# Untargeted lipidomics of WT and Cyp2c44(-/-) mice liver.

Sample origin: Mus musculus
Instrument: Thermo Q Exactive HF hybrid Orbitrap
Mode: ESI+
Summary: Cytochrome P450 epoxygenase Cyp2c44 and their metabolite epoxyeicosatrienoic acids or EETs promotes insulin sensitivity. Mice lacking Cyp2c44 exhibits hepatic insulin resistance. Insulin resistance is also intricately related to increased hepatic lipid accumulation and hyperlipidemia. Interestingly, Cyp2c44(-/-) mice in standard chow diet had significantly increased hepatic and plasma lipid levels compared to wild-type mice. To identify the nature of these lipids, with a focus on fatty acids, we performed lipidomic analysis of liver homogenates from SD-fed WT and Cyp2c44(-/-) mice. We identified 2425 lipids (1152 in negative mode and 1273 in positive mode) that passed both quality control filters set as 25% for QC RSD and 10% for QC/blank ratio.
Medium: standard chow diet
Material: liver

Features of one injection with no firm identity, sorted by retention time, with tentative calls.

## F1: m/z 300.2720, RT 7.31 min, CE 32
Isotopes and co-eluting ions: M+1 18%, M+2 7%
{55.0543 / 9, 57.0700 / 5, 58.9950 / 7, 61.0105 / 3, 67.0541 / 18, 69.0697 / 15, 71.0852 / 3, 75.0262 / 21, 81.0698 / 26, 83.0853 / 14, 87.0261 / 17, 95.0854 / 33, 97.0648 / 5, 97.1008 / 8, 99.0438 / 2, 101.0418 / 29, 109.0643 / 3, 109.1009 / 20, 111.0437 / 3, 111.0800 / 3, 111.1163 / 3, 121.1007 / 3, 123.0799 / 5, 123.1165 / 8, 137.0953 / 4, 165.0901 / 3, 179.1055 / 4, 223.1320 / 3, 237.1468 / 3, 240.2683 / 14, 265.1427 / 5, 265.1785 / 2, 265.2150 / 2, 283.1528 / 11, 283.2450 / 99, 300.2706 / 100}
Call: Main product ions: 283.2450 C18H35S+, 95.0854 C7H11+. Likely formula C18H37NS ([M+H]+, ion C18H38NS+).

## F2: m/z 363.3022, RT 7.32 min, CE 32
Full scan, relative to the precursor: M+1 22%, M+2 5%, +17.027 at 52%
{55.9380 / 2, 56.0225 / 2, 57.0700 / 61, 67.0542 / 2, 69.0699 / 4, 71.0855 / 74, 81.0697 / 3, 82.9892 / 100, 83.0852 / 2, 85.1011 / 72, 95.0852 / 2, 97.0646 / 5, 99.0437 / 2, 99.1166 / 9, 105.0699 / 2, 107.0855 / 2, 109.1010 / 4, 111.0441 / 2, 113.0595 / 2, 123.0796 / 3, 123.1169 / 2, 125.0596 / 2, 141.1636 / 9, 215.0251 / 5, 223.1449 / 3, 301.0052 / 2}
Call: Small ions: 141.1636 C10H21+, 99.1166 C7H15+, 85.1011 C6H13+, 71.0855 C5H11+, 57.0700 C4H9+.

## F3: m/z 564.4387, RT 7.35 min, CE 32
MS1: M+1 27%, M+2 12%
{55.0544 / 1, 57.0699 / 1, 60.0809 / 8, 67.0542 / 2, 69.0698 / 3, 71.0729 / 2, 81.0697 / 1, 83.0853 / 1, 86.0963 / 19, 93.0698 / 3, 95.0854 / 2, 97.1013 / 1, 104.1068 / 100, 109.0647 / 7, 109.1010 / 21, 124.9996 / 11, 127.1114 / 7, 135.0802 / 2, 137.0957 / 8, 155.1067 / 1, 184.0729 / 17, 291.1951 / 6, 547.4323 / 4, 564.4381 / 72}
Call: Assigned ions: 184.0729 C5H15NO4P+, 109.1010 C8H13+, 104.1068 C5H14NO+, 86.0963 C5H12N+. Likely the lipid LPC O-22:1 (C30H62NO6P, [M+H]+).

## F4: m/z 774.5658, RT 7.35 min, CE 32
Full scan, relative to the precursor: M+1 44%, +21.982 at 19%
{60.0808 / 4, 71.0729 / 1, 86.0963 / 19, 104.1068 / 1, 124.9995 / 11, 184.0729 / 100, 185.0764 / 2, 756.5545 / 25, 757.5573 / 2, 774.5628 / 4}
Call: Main product ions: 756.5545 C42H79NO8P+, 184.0729 C5H15NO4P+, 124.9995 C2H6O4P+, 86.0963 C5H12N+. Likely formula C42H80NO9P ([M+H]+, ion C42H81NO9P+). Likely class: Glycerophospholipids.

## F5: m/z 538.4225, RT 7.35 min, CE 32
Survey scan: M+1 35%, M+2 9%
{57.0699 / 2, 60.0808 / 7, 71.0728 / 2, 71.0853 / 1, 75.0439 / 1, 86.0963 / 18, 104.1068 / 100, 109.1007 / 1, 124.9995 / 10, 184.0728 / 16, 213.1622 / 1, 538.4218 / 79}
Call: Likely formula C28H60NO6P ([M+H]+, ion C28H61NO6P+). Likely class: Glycerophospholipids.

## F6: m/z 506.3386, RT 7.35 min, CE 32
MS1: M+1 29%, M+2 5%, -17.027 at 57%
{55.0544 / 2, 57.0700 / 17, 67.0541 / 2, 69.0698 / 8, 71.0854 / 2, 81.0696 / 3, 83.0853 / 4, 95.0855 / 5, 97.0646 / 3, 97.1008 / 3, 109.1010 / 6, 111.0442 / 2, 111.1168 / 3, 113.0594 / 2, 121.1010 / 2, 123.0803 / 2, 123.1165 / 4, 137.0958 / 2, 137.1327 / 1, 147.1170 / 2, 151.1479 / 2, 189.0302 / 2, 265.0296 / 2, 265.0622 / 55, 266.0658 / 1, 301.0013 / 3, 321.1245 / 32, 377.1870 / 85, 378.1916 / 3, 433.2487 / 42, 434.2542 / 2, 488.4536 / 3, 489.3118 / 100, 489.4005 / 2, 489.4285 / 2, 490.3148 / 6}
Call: Assigned ions: 489.3118 C29H46O4P+, 377.1870 C21H30O4P+. [M+NH4]+ of C29H45O4P; best candidate, uncertain: bis(2,4-ditert-butylphenyl) methyl phosphate, COP(=O)(Oc1ccc(C(C)(C)C)cc1C(C)(C)C)Oc1ccc(C(C)(C)C)cc1C(C)(C)C.
Candidates for C29H45O4P [M+NH4]+, with the chance of each: bis(2,4-ditert-butylphenyl) methyl phosphate, COP(=O)(Oc1ccc(C(C)(C)C)cc1C(C)(C)C)Oc1ccc(C(C)(C)C)cc1C(C)(C)C (61%); something else (39%)

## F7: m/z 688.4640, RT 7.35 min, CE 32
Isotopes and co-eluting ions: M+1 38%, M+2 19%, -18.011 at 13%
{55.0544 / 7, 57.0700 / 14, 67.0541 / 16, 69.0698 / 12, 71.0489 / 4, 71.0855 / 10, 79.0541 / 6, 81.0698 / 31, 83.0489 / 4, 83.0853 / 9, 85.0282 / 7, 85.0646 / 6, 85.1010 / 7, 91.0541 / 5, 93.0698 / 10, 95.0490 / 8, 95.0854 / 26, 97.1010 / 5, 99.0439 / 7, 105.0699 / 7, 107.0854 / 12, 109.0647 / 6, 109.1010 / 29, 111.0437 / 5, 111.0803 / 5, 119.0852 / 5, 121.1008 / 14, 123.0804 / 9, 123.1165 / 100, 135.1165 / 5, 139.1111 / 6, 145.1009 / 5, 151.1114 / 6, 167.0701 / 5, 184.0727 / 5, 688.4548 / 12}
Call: Ranked ion formulas (unconfirmed): C36H66NO11+, score 0.38. Small ions: 109.1010 C8H13+, 107.0854 C8H11+, 95.0854 C7H11+, 81.0698 C6H9+, 71.0855 C5H11+, 69.0698 C5H9+, 67.0541 C5H7+, 57.0700 C4H9+.

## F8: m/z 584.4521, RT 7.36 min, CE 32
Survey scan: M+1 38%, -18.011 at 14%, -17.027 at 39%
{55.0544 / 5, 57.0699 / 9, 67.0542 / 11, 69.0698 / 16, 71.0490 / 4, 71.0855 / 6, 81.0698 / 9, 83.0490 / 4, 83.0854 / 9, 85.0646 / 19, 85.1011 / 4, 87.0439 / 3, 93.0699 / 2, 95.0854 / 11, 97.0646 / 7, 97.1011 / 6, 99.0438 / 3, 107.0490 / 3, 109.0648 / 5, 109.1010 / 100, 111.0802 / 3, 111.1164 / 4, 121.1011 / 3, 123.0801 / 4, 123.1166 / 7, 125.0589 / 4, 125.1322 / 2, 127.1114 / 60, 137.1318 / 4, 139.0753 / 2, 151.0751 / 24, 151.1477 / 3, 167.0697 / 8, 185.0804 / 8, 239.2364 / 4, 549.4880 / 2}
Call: Assigned ions: 151.0751 C9H11O2+, 127.1114 C8H15O+, 109.1010 C8H13+, 85.0646 C5H9O+. Best ion formula, uncertain: C33H62NO7+.
